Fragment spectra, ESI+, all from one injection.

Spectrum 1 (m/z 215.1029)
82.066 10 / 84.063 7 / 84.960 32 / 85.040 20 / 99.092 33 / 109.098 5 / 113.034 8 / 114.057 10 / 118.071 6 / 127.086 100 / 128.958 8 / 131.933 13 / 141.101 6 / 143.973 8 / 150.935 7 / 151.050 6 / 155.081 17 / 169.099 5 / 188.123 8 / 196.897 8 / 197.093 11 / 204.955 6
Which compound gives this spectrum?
Tentative composition C9H15N2O4+. Retention time: 1.3 min.
Peak formulas, by exact mass: 85.040 C3H5N2O+ loss of C6H10O3; 99.092 C5H11N2+ loss of C4H4O4; 113.034 C4H5N2O2+ loss of C5H10O2; 127.086 C6H11N2O+ loss of C3H4O3; 151.050 C7H7N2O2+ loss of C2H8O2; 155.081 C7H11N2O2+ loss of C2H4O2; 197.093 C9H13N2O3+ loss of H2O
Chance of each structure for C9H14N2O4 [M+H]+: 2-(1-butyl-2,5-dioxoimidazolidin-4-yl)acetic acid, CCCCN1C(=O)NC(CC(=O)O)C1=O, p=0.13; Cairomycin A, CC(C)C1NC(=O)C(CC(=O)O)NC1=O, p=0.04; something else, p=0.83

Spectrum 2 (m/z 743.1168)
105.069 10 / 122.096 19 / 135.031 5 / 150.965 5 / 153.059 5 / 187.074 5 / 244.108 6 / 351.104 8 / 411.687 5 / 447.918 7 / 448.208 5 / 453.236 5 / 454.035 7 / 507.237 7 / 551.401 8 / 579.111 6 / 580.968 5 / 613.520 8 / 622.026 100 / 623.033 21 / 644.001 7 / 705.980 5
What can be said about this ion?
By mass alone: 122.096 C8H12N+, 105.069 C8H9+. Retention time: 1.3 min.

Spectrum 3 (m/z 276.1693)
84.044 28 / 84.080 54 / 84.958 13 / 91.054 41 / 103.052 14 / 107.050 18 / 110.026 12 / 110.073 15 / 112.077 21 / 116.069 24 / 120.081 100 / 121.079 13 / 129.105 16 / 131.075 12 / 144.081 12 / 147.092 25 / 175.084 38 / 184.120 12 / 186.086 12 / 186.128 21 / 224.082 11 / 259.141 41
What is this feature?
Tentative composition C15H22N3O2+. This scan alone may not settle the call. Retention time: 1.4 min.
Peak formulas, by exact mass: 84.044 C4H6NO+ loss of C11H16N2O; 84.080 C5H10N+ loss of C10H12N2O2; 91.054 C7H7+ loss of C8H15N3O2; 107.050 C7H7O+ loss of C8H15N3O; 112.077 C6H10NO+ loss of C9H12N2O; 120.081 C8H10N+ loss of C7H12N2O2; 144.081 C10H10N+ loss of C5H12N2O2; 147.092 C9H11N2+ loss of C6H11NO2; 186.128 C13H16N+ loss of C2H6N2O2

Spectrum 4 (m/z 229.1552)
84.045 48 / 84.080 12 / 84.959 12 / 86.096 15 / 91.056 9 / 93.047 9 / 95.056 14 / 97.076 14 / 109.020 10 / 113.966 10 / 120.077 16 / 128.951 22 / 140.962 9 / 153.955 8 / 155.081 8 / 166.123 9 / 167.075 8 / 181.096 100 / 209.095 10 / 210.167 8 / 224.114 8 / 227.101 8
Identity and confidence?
The ion is C11H21N2O3+. This scan alone may not settle the call. Retention time: 1.4 min.

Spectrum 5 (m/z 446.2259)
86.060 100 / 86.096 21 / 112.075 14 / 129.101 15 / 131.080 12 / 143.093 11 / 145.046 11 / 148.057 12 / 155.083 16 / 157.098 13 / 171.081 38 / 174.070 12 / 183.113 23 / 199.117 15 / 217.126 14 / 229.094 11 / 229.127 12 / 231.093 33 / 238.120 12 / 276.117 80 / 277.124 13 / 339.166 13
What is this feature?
Likely formula C18H31N5O8 ([M+H]+, ion C18H32N5O8+). This scan alone may not settle the call. Retention time: 1.5 min.
Peak formulas, by exact mass: 86.060 C4H8NO+; 86.096 C5H12N+; 112.075 C6H10NO+; 143.093 C5H11N4O+; 157.098 C7H13N2O2+; 171.081 C12H11O+; 183.113 C9H15N2O2+; 231.093 C4H15N4O7+; 238.120 C11H16N3O3+; 339.166 C15H23N4O5+ loss of C3H9NO3

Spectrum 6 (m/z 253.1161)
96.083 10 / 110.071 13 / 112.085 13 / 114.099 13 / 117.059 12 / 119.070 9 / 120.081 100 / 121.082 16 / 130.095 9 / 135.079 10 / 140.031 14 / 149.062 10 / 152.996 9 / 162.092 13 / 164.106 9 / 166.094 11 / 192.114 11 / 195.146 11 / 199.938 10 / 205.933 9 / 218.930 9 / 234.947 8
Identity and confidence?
By mass alone: 119.070 C5H11O3+, 110.071 C5H8N3+. Retention time: 1.6 min.

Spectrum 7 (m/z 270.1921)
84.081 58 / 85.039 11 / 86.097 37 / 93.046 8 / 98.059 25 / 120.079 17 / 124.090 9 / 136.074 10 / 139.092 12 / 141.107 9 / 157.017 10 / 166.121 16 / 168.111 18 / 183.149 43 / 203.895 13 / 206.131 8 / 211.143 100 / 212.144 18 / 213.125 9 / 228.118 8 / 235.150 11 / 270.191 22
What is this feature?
Tentative composition C12H24N5O2+. Retention time: 1.6 min.
Peak formulas, by exact mass: 84.081 C5H10N+ loss of C7H14N4O2; 85.039 C3H5N2O+ loss of C9H19N3O; 86.097 C5H12N+ loss of C7H12N4O2; 136.074 C6H8N4+•; 166.121 C8H14N4+•; 183.149 C10H19N2O+ loss of C2H5N3O; 211.143 C9H17N5O+•; 270.191 C12H24N5O2+ precursor
Chance of each structure for C12H23N5O2 [M+H]+: cyclo(L-Leu-Arg), CC(C)CC1NC(=O)C(CCCNC(=N)N)NC1=O, p=0.38; CCC(C)C1NC(=O)C(CCCNC(=N)N)NC1=O (in silico), p=0.05; something else, p=0.57

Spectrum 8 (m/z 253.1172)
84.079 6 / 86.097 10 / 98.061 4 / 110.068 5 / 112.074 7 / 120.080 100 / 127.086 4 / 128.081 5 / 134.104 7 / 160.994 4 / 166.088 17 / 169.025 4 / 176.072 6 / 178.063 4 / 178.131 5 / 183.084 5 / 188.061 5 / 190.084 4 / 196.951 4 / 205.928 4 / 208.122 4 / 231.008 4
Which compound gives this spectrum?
Likely formula C12H16N2O4 ([M+H]+, ion C12H17N2O4+). This scan alone may not settle the call. Retention time: 1.6 min.
Peak formulas, by exact mass: 86.097 C5H12N+ loss of C7H5NO4; 120.080 C8H10N+ loss of C4H7NO4; 127.086 C6H11N2O+ loss of C6H6O3; 169.025 C6H5N2O4+ loss of C6H12

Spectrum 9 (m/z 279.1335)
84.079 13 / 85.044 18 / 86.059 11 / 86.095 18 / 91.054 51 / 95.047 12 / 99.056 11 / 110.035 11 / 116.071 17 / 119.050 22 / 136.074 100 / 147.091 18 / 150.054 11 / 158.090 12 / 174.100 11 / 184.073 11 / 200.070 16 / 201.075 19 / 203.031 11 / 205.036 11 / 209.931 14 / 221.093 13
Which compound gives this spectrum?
The ion is C14H19N2O4+. This scan alone may not settle the call. Retention time: 1.7 min.

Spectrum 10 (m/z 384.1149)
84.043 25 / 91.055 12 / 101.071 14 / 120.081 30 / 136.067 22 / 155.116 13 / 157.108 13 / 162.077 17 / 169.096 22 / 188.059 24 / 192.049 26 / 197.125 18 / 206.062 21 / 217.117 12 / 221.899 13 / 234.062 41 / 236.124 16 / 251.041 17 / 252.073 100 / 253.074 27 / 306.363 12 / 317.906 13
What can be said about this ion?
Likely S-N6-succinyladenosine, O=C(O)CC(Nc1ncnc2c1ncn2C1OC(CO)C(O)C1O)C(=O)O (C14H17N5O8, [M+H]+). Retention time: 1.7 min.
Peak formulas, by exact mass: 91.055 C7H7+; 101.071 C4H9N2O+; 120.081 C8H10N+; 157.108 C6H13N4O+; 162.077 C7H8N5+; 169.096 C6H11N5O+•; 188.059 C10H8N2O2+•; 192.049 C6H10NO6+ loss of C8H8N4O2; 251.041 C9H7N4O5+ loss of C5H11NO3; 252.073 C9H10N5O4+ (piece *n1cnc2c(NC(CC(=O)O)C(=O)O)ncnc21)
Chance of each structure for C14H17N5O8 [M+H]+: S-N6-succinyladenosine, O=C(O)CC(Nc1ncnc2c1ncn2C1OC(CO)C(O)C1O)C(=O)O, p=0.85; something else, p=0.15

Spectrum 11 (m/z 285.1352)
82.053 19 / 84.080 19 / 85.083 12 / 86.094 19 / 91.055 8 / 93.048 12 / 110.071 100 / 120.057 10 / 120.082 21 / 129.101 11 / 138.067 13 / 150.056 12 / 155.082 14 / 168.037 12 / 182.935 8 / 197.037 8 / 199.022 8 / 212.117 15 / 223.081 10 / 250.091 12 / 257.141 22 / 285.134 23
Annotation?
Likely formula C15H16N4O2 ([M+H]+, ion C15H17N4O2+). Retention time: 1.9 min.
Peak formulas, by exact mass: 84.080 C5H10N+; 91.055 C7H7+ loss of C8H10N4O2; 110.071 C5H8N3+ loss of C10H9NO2; 138.067 C6H8N3O+ loss of C9H9NO; 150.056 C8H8NO2+ loss of C7H9N3; 155.082 C7H11N2O2+ loss of C8H6N2; 212.117 C13H14N3+ loss of C2H3NO2; 257.141 C14H17N4O+ loss of CO; 285.134 C15H17N4O2+ precursor
Chance of each structure for C15H16N4O2 [M+H]+: CYCLO(-HIS-PHE), O=C1NC(Cc2cnc[nH]2)C(=O)NC1Cc1ccccc1, p=0.44; something else, p=0.56

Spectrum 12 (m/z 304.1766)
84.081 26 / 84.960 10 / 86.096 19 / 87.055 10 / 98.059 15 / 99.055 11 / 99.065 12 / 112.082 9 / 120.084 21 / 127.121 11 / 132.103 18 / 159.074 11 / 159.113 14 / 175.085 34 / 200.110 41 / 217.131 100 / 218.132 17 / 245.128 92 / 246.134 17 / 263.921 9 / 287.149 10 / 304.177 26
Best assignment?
Likely N=C(N)NCCCC1NC(=O)C(Cc2ccccc2)NC1=O or a close isomer (C15H21N5O2, [M+H]+). Class: Carboxylic acids and derivatives. Retention time: 1.9 min.
Peak formulas, by exact mass: 84.081 C5H10N+; 86.096 C5H12N+; 87.055 C3H7N2O+; 99.055 C4H7N2O+; 159.113 C7H15N2O2+ loss of C8H7N3; 175.085 C8H9N5+•; 217.131 C11H15N5+•; 245.128 C14H17N2O2+ loss of CH5N3; 287.149 C15H19N4O2+ loss of NH3; 304.177 C15H22N5O2+ precursor
Chance of each structure for C15H21N5O2 [M+H]+: N=C(N)NCCCC1NC(=O)C(Cc2ccccc2)NC1=O, p=0.71; something else, p=0.29

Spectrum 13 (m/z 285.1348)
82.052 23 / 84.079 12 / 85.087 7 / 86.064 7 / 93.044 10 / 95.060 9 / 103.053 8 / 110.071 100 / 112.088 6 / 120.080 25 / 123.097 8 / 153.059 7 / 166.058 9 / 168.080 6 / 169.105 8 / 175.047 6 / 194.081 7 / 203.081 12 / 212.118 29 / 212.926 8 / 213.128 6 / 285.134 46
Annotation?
Likely formula C15H16N4O2 ([M+H]+, ion C15H17N4O2+). Class: Carboxylic acids and derivatives. Retention time: 1.9 min.
Peak formulas, by exact mass: 95.060 C5H7N2+ loss of C10H10N2O2; 103.053 C8H7+ loss of C7H10N4O2; 110.071 C5H8N3+ loss of C10H9NO2; 120.080 C8H10N+ loss of C7H7N3O2; 168.080 C12H10N+ loss of C3H7N3O2; 203.081 C11H11N2O2+ loss of C4H6N2; 212.118 C13H14N3+ loss of C2H3NO2; 285.134 C15H17N4O2+ precursor
Chance of each structure for C15H16N4O2 [M+H]+: CYCLO(-HIS-PHE), O=C1NC(Cc2cnc[nH]2)C(=O)NC1Cc1ccccc1, p=0.38; something else, p=0.62

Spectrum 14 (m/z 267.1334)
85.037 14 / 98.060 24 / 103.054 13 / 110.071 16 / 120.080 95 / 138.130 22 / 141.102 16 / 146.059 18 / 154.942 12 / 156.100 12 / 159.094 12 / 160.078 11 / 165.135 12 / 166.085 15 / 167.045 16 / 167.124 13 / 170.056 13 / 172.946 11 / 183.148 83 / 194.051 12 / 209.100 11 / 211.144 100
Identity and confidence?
Tentatively H-Thr-Phe-OH, CC(O)C(N)C(=O)NC(Cc1ccccc1)C(=O)O or a related isomer (C13H18N2O4, [M+H]+). Class: Carboxylic acids and derivatives. This scan alone may not settle the call. Retention time: 1.9 min.
Peak formulas, by exact mass: 98.060 C5H8NO+ loss of C8H11NO3; 103.054 C8H7+ loss of C5H12N2O4; 120.080 C8H10N+ loss of C5H9NO4; 141.102 C7H13N2O+ loss of C6H6O3; 146.059 C9H8NO+ loss of C4H11NO3; 167.045 C7H7N2O3+ loss of C6H12O; 170.056 C8H10O4+•; 211.144 C11H19N2O2+ loss of C2O2

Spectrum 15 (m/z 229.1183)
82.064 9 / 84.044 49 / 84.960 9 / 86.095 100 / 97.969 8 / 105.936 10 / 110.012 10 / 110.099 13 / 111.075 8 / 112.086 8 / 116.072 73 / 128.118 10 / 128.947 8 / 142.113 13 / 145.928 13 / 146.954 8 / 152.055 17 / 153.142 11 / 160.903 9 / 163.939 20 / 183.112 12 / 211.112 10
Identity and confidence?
Tentative composition C10H17N2O4+. Retention time: 2.0 min.

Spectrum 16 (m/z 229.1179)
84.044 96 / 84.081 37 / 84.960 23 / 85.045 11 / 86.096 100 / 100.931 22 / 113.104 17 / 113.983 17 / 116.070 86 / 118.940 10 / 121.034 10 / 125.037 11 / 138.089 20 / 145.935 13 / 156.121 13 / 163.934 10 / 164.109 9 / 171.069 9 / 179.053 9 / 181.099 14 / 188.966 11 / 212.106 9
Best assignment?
Likely formula C10H16N2O4 ([M+H]+, ion C10H17N2O4+). Retention time: 2.1 min.
Peak formulas, by exact mass: 84.044 C4H6NO+ loss of C6H11NO3; 84.081 C5H10N+ loss of C5H7NO4; 86.096 C5H12N+ loss of C5H5NO4; 113.983 C3NO4+ loss of C7H17N; 116.070 C5H10NO2+ loss of C5H7NO2

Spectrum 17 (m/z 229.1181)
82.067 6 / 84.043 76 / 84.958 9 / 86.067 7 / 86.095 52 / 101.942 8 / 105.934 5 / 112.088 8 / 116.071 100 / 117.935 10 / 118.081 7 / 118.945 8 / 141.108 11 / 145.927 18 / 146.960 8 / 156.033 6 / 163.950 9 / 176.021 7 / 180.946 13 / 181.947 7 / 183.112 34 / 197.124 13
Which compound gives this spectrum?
Tentatively Pyroglutamylvaline, CC(C)C(NC(=O)C1CCC(=O)N1)C(=O)O or a related isomer (C10H16N2O4, [M+H]+). Retention time: 2.1 min.
Peak formulas, by exact mass: 86.095 C5H12N+ loss of C5H5NO4; 116.071 C5H10NO2+ loss of C5H7NO2; 183.112 C9H15N2O2+ loss of CH2O2
Chance of each structure for C10H16N2O4 [M+H]+: Pyroglutamylvaline, CC(C)C(NC(=O)C1CCC(=O)N1)C(=O)O, p=0.32; something else, p=0.68

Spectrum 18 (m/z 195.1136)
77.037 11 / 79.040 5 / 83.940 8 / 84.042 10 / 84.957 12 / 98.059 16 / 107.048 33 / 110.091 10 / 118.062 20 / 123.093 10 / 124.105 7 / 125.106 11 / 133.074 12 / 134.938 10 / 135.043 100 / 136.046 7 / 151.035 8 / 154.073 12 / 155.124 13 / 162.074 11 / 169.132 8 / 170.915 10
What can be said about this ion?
The ion is C10H15N2O2+. This scan alone may not settle the call. Retention time: 2.1 min.

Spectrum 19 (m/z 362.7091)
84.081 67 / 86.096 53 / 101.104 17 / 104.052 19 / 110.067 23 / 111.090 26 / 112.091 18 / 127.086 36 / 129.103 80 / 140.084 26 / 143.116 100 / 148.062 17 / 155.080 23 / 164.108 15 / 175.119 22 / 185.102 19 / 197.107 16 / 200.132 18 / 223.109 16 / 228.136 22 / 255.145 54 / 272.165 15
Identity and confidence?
By mass alone: 129.103 C6H13N2O+, 86.096 C5H12N+, 84.081 C5H10N+. Retention time: 2.2 min.

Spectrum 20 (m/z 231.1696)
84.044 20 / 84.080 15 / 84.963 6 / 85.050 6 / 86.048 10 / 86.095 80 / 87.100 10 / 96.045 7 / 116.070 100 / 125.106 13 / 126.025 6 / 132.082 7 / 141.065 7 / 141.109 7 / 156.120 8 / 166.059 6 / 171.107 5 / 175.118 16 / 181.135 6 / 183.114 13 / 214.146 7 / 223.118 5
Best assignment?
Likely formula C11H22N2O3 ([M+H]+, ion C11H23N2O3+). Retention time: 2.2 min.
Peak formulas, by exact mass: 84.044 C4H6NO+ loss of C7H17NO2; 84.080 C5H10N+ loss of C6H13NO3; 86.095 C5H12N+ loss of C6H11NO3; 96.045 C5H6NO+ loss of C6H17NO2; 116.070 C5H10NO2+ loss of C6H13NO; 132.082 C9H10N+ loss of C2H13NO3; 181.135 C10H17N2O+ loss of CH6O2

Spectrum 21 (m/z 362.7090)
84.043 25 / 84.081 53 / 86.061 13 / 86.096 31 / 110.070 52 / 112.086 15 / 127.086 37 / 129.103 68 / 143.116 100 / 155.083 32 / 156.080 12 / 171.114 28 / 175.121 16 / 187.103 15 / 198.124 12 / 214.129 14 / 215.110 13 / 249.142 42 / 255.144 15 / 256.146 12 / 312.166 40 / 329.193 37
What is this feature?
By mass alone: 129.103 C6H13N2O+, 110.070 C5H8N3+, 86.096 C5H12N+, 86.061 C4H8NO+, 84.081 C5H10N+. Retention time: 2.3 min.

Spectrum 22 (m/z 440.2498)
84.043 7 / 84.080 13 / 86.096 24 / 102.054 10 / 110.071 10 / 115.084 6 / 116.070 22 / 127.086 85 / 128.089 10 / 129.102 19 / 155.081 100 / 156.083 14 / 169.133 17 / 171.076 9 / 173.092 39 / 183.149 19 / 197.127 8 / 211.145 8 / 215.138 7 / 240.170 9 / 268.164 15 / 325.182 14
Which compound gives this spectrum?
Tentatively CC(C)CC(NC(=O)C1CCCN1C(=O)CN)C(=O)NCC(=O)N1CCCC1C(=O)O or a related isomer (C20H33N5O6, [M+H]+). Class: Polypeptides. Retention time: 2.4 min.
Peak formulas, by exact mass: 84.080 C5H10N+; 86.096 C5H12N+; 102.054 C4H8NO2+; 110.071 C5H8N3+; 116.070 C5H10NO2+; 127.086 C6H11N2O+; 129.102 C6H13N2O+; 155.081 C7H11N2O2+; 169.133 C9H17N2O+; 171.076 C7H11N2O3+; 173.092 C7H13N2O3+; 183.149 C10H19N2O+; 211.145 C11H19N2O2+; 240.170 C12H22N3O2+
Chance of each structure for C20H33N5O6 [M+H]+: CC(C)CC(NC(=O)C1CCCN1C(=O)CN)C(=O)NCC(=O)N1CCCC1C(=O)O, p=0.39; CCC(C)C(NC(=O)C1CCCN1C(=O)CN)C(=O)NCC(=O)N1CCCC1C(=O)O, p=0.15; something else, p=0.46

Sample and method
MS platform: maXis
This injection: run type: medium control; strain: Lactobacillus vaginalis EX336960VC12; time: 72 h anaerobic incubation; method: polar C18 reverse phase, positive ESI, maXis Q-ToF; extract: methanol; medium: fecal culture medium with bile salts
Data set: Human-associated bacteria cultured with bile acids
